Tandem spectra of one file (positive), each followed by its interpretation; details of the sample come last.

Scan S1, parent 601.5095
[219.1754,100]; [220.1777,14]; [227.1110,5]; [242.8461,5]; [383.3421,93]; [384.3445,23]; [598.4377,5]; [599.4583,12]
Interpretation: Formula candidates: C41H65N2O+ (score 0.21, explains 51%). Eluted at 483 s.

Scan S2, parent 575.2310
[89.0598,2] C4H9O2+; [113.0625,1]; [151.0396,10] C8H7O3+; [167.0347,1] C8H7O4+; [171.1518,1]; [175.0819,1]; [180.1008,1]; [185.0416,2] C6H10NaO5+; [203.0529,8] C6H12NaO6+; [221.1325,1]; [251.1261,1]; [281.0446,1]; [305.0813,2] C19H13O4+; [347.0945,6] C12H20NaO10+; [365.1071,28] C12H22NaO11+; [366.1107,4]; [367.1088,1]; [395.1685,19] C18H28NaO8+; [396.1729,4]; [481.2629,1]; [515.2113,4] C22H36NaO12+ (loss of C2H4O2); [516.2031,2]; [525.2908,2]; [551.1908,2]; [557.2161,3]; [559.2540,1]; [569.3086,1]; [572.0344,3]; [572.2692,2]; [573.2898,2]; [575.2311,100] C24H40NaO14+ precursor
Interpretation: Tentative composition C24H40NaO14+. Eluted at 177 s.

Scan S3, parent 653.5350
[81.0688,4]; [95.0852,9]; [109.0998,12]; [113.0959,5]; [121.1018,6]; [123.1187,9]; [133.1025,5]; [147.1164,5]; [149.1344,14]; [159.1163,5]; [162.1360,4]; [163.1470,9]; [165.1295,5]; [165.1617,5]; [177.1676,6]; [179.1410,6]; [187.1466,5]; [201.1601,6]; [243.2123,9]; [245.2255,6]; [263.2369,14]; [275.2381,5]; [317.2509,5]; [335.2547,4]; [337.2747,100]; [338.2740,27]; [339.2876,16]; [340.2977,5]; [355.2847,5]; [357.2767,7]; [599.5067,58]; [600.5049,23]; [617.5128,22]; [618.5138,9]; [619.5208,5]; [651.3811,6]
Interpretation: Mass differences fit 2 H2O to 617.5128. Small ions: 121.1018 C9H13+, 113.0959 C7H13O+, 95.0852 C7H11+. Eluted at 472 s.

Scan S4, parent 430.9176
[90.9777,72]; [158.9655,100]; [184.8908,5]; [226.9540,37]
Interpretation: Reads as salt cluster ion (C6H6O12Na7+). Eluted at 601 s.

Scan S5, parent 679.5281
[151.0389,14] C8H7O3+; [184.0751,15]; [339.2525,20] C20H35O4+; [341.2678,59] C18H38NaO4+; [343.1571,23]; [365.1369,30]; [677.4333,18]; [679.5245,100] C42H72NaO5+ precursor
Interpretation: [M+Na]+ of C42H72O5; a weak lead is CCCCCCCCC=CCCCCCCCC(=O)OC1CCC2(C)C(CCC3C2CC(O)C2(C)C(C(C)CCC(=O)O)CCC32)C1 or something close to it. This ion alone may not settle the call. Eluted at 402 s.

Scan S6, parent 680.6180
[95.0860,7] C7H11+; [105.0690,4]; [109.1014,4]; [119.0863,4]; [121.1011,4] C9H13+; [123.1163,5] C9H15+; [133.1018,6] C10H13+; [135.1178,5] C10H15+; [137.1316,3]; [245.2272,10] C18H29+; [250.2536,4] C17H32N+; [262.2532,72] C18H32N+; [263.2446,18]; [264.2417,5]; [268.2652,6]; [280.2649,66] C18H34NO+; [281.2686,17]; [298.2733,40]; [299.2776,12]; [316.2831,6]; [382.3679,5] C24H48NO2+; [383.3740,3]; [424.3841,7]; [425.3849,4]; [626.5864,4] C42H76NO2+ (loss of 3 H2O); [627.5801,3]; [644.5957,26]; [645.5958,9]; [646.5963,4]; [662.6083,100] C42H80NO4+ (loss of H2O); [663.6115,54]; [664.6137,10]; [680.6196,15] C42H82NO5+ precursor
Interpretation: Tentatively the lipid Cer 42:2;O4 (C42H81NO5, [M+H]+). Eluted at 538 s.

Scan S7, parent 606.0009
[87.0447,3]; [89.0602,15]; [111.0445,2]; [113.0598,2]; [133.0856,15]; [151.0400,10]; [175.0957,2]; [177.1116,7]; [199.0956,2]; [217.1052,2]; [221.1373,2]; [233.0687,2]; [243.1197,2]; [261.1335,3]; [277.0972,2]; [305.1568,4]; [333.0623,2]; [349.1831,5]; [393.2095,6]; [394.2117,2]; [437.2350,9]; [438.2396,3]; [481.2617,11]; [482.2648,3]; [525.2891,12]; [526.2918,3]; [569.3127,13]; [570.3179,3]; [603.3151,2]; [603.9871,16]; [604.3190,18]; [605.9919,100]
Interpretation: Small ions: 113.0598 C6H9O2+, 111.0445 C6H7O2+, 89.0602 C4H9O2+, 87.0447 C4H7O2+. Often a marker: 89.0602 (polyethylene glycol unit); isomers are possible. Eluted at 173 s.

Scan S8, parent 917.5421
[517.2233,8]; [535.2344,9]; [536.2500,4]; [551.2218,4]; [552.2341,20] C29H34N3O8+; [553.2375,9]; [554.2459,4]; [579.2237,21] C33H31N4O6+; [580.2322,7]; [581.2321,4]; [593.2452,3]; [595.2503,9]; [596.2491,3]; [611.2463,7]; [620.2187,4]; [621.2335,13] C35H33N4O7+; [622.2404,10]; [639.2474,100] C35H35N4O8+; [640.2482,42]; [641.2492,11]; [813.5226,3]; [889.5605,5]; [890.5460,4]; [899.5341,29] C55H71N4O7+ (loss of H2O); [900.5345,16]; [901.5485,4]; [917.5392,24] C55H73N4O8+ precursor
Interpretation: Tentative composition C55H73N4O8+. Eluted at 576 s.

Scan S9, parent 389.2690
[107.0856,28] C8H11+; [119.0863,37] C9H11+; [131.0856,25] C10H11+; [133.1015,32] C10H13+; [143.0854,40] C11H11+; [145.1013,39] C11H13+; [157.1012,51] C12H13+; [159.1171,44] C12H15+; [169.1016,36] C13H13+; [171.1165,28] C13H15+; [175.1116,36] C12H15O+; [183.1167,38] C14H15+; [185.1328,34] C14H17+; [187.1114,24] C13H15O+; [197.1328,51] C15H17+; [199.1485,42] C15H19+; [209.1321,47] C16H17+; [211.1478,38] C16H19+; [223.1493,29]; [225.1275,31]; [227.1435,54] C16H19O+; [241.1589,32] C17H21O+; [243.1378,44] C16H19O2+; [245.1528,27]; [253.1586,28]; [275.1778,28]; [293.1892,25]; [317.2257,24]; [333.2206,33]; [335.2383,91] C24H31O+ (loss of 3 H2O); [351.2316,100]; [352.2385,25]; [353.2477,89] C24H33O2+ (loss of 2 H2O); [354.2524,33]; [369.2432,58]; [371.2578,31] C24H35O3+ (loss of H2O)
Interpretation: Composition C24H37O4+; not identified further. Eluted at 200 s.

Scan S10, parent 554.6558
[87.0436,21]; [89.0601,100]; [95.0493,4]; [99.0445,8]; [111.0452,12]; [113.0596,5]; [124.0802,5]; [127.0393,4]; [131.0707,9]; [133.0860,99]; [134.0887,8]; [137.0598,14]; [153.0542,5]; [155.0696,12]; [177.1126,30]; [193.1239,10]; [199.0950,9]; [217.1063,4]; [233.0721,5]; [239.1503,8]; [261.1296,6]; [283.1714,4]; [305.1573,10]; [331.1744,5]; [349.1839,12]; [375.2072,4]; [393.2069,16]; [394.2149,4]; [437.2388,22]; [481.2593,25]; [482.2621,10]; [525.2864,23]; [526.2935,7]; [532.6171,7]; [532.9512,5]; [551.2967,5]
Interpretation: Small ions: 133.0860 C6H13O3+, 131.0707 C6H11O3+, 113.0596 C6H9O2+, 99.0445 C5H7O2+, 89.0601 C4H9O2+. Often a marker: 133.0860 (polyethylene glycol unit), 89.0601 (polyethylene glycol unit); isomers are possible. Eluted at 171 s.

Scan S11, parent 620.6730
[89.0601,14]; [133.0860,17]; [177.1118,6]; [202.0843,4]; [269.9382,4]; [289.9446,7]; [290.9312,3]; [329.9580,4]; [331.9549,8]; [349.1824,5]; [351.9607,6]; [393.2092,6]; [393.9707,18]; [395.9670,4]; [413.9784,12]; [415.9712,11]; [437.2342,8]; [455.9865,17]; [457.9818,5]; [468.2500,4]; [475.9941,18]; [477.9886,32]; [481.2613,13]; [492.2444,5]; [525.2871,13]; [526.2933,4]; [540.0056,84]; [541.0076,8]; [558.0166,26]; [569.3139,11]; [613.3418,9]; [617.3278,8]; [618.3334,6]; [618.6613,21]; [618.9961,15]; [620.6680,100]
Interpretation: Likely inorganic or metal-containing ion. This scan alone may not settle the call. Eluted at 173 s.

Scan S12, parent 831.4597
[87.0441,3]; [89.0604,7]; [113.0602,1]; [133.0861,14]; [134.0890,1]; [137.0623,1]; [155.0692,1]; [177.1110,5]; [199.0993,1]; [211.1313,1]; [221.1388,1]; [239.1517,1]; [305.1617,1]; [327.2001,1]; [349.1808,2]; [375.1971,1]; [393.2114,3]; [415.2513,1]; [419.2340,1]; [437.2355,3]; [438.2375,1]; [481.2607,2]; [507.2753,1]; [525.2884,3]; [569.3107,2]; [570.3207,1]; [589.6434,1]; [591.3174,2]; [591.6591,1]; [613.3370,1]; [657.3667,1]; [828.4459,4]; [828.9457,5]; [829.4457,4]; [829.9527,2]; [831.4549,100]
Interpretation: Small ions: 133.0861 C6H13O3+, 113.0602 C6H9O2+, 87.0441 C4H7O2+. Often a marker: 133.0861 (polyethylene glycol unit); isomers are possible. Eluted at 172 s.

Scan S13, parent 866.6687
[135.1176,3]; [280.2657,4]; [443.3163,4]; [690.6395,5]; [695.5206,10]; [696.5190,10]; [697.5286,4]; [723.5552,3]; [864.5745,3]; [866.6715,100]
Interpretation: Composition C48H93NNaO10+; not identified further. This ion alone may not settle the call. Eluted at 518 s.

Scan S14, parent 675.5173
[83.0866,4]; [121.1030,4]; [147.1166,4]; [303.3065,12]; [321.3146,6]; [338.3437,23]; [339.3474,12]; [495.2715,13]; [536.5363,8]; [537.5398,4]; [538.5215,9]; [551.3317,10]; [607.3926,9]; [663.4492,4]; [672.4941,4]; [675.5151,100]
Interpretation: Tentative composition C39H72NaO7+. This ion alone may not settle the call. Eluted at 473 s.

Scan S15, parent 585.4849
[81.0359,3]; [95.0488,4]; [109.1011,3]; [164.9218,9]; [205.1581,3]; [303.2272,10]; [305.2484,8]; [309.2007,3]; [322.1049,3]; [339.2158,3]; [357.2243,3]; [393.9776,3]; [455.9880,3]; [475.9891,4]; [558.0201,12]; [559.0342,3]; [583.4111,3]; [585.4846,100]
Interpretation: Small ions: 109.1011 C8H13+, 95.0488 C6H7O+. Eluted at 430 s.

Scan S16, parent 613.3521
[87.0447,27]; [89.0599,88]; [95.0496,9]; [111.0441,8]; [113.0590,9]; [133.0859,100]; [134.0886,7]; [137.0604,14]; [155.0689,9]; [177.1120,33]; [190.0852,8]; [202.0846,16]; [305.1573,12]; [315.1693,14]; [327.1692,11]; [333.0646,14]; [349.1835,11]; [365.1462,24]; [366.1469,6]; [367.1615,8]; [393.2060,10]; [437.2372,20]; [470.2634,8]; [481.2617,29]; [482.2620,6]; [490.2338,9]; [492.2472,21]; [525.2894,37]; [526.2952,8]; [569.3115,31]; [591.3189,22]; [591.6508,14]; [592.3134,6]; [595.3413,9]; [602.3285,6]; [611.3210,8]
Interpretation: Tentative composition C33H47N4O7+. What was isolated is the M+2 isotope of that ion. Eluted at 173 s.

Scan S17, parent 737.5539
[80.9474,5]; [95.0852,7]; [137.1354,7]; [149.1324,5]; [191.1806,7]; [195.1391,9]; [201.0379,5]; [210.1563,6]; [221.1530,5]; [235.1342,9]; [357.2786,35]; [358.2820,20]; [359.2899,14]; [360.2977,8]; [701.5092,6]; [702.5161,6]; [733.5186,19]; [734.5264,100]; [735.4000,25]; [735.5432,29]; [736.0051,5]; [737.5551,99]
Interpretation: Small ions: 149.1324 C11H17+, 95.0852 C7H11+. Eluted at 513 s.

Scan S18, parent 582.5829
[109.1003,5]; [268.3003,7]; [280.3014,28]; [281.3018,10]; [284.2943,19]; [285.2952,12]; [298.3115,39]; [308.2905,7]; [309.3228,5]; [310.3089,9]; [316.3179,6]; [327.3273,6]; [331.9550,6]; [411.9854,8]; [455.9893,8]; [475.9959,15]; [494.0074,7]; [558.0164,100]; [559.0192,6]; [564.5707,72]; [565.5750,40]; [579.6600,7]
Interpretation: Composition C37H76NO3+; not identified further. This scan alone may not settle the call. Eluted at 583 s.
